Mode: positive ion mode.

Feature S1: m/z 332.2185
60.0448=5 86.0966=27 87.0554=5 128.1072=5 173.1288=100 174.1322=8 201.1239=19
Tentatively Ser-Ile-Leu, CCC(C)C(NC(=O)C(N)CO)C(=O)NC(CC(C)C)C(=O)O or a related isomer (C15H29N3O5, [M+H]+). Class: Carboxylic acids and derivatives. RT 152 s.
Chance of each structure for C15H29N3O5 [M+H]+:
Ser-Ile-Ile, CCC(C)C(NC(=O)C(NC(=O)C(N)CO)C(C)CC)C(=O)O 16%
Ser-Ile-Leu, CCC(C)C(NC(=O)C(N)CO)C(=O)NC(CC(C)C)C(=O)O 10%
Ser-Leu-Leu, CC(C)CC(NC(=O)C(CC(C)C)NC(=O)C(N)CO)C(=O)O 4%
Ser-Leu-Ile, CCC(C)C(NC(=O)C(CC(C)C)NC(=O)C(N)CO)C(=O)O 4%
none of these 66%
Peak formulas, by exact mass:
201.1239: C9H17N2O3+ (loss of C6H13NO2)
173.1288: C8H17N2O2+ (loss of C7H13NO3)
128.1072: C7H14NO+
87.0554: C3H7N2O+
86.0966: C5H12N+
60.0448: C2H6NO+

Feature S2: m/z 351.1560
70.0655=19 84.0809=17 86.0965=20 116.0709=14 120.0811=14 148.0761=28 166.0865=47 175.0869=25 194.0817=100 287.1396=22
Best ion formula, uncertain: C17H23N2O6+. A better scan would help confirm this. RT 150 s.
Peak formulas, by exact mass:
287.1396: C16H19N2O3+ (loss of CH2O2 + H2O)
194.0817: C10H12NO3+ (loss of C7H11NO3)
175.0869: C10H11N2O+ (loss of C7H12O5)
166.0865: C9H12NO2+ (loss of C8H11NO4)
148.0761: C9H10NO+
120.0811: C8H10N+
116.0709: C5H10NO2+
86.0965: C5H12N+
84.0809: C5H10N+
70.0655: C4H8N+

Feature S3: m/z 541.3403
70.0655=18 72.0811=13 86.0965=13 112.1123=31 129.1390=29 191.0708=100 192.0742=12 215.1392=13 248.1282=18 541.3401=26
Ion C30H45N4O5+, likely [M+H]+ of C30H44N4O5; structure open. RT 146 s.
Peak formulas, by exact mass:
541.3401: precursor
248.1282: C14H18NO3+
215.1392: C10H19N2O3+
191.0708: C11H11O3+
129.1390: C7H17N2+
112.1123: C7H14N+
86.0965: C5H12N+
72.0811: C4H10N+
70.0655: C4H8N+

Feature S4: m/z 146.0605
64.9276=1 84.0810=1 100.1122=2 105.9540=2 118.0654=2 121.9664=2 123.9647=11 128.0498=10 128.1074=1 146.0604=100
Ion formula C9H8NO+; adduct and structure open. May be an in-source fragment. RT 147 s.

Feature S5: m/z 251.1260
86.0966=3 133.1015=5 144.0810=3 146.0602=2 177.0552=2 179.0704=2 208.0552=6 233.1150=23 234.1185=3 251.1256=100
Precursor loses H2O to 233.1150. By mass alone: 144.0810 C10H10N+, 86.0966 C5H12N+. RT 147 s.

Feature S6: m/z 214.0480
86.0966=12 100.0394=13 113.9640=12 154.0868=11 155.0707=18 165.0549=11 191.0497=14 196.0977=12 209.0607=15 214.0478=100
Best ion formula, uncertain: C10H9NNaO3+. This spectrum alone may not be enough to confirm it. RT 149 s.

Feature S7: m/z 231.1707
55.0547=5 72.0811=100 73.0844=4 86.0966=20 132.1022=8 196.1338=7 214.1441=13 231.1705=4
Ion C11H23N2O3+, likely [M+H]+ of C11H22N2O3; structure open. Class: Carboxylic acids and derivatives. RT 153 s.
Chance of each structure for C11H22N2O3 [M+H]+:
Valylleucine, CC(C)CC(NC(=O)C(N)C(C)C)C(=O)O 17%
ValylIsoleucine, CCC(C)C(NC(=O)C(N)C(C)C)C(=O)O 11%
none of these 72%
Peak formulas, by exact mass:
231.1705: precursor
214.1441: C11H20NO3+ (loss of NH3)
196.1338: C11H18NO2+ (loss of H2O + NH3)
132.1022: C6H14NO2+ (loss of C5H9NO)
86.0966: C5H12N+ (loss of C6H11NO3)
72.0811: C4H10N+ (loss of C7H13NO3)
55.0547: C4H7+ (loss of C7H16N2O3)

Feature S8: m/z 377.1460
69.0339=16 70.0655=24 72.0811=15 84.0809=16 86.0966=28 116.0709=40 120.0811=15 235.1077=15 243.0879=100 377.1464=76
Likely Riboflavin, Cc1cc2nc3c(=O)[nH]c(=O)nc-3n(CC(O)C(O)C(O)CO)c2cc1C (C17H20N4O6, [M+H]+). Class: Pteridines and derivatives. RT 148 s.
Chance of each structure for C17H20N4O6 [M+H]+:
Riboflavin, Cc1cc2nc3c(=O)[nH]c(=O)nc-3n(CC(O)C(O)C(O)CO)c2cc1C 71%
Cc1cc2nc3[nH]c(=O)n(CC(O)C(O)C(O)CO)c(=O)c3nc2cc1C 10%
Cc1cc2nc(-c3nnco3)c(=O)n(CC(O)C(O)C(O)CO)c2cc1C 7%
Cc1cccc2c1nc1c(=O)n(C)c(=O)nc-1n2CC(O)C(O)C(O)CO 4%
none of these 8%
Peak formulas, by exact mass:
377.1464: precursor
243.0879: C12H11N4O2+ (piece *n1c2nc(=O)[nH]c(=O)c-2nc2cc(C)c(C)cc21)
235.1077: C12H15N2O3+ (loss of C5H6N2O3)
120.0811: C8H10N+
116.0709: C5H10NO2+
86.0966: C5H12N+
84.0809: C5H10N+
72.0811: C4H10N+
70.0655: C4H8N+
69.0339: C4H5O+

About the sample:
Organism or sample type: Homo sapiens
Acquired on: Q Exactive
Preparation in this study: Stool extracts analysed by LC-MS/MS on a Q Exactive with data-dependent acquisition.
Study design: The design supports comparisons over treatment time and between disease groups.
This injection: time: week 2; clinical group: Crohn's disease; material: feces
Data set: Untargeted Metabolomics Samples UCSD
MassIVE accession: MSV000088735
